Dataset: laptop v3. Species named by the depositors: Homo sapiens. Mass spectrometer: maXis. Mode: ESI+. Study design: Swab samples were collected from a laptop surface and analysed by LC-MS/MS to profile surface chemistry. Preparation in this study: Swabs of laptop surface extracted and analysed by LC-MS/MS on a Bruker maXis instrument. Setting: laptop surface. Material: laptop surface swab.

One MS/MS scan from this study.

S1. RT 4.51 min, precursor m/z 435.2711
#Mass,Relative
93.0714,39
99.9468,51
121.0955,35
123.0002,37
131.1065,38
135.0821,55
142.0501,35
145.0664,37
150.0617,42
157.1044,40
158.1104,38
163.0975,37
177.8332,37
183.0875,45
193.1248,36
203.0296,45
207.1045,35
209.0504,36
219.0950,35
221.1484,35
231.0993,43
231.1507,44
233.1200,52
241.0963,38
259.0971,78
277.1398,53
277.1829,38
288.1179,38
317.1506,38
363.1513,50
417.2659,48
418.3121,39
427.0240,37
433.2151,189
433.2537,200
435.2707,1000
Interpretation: Fragments with one fitting formula: 142.0501 C6H8NO3+. No confident formula. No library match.
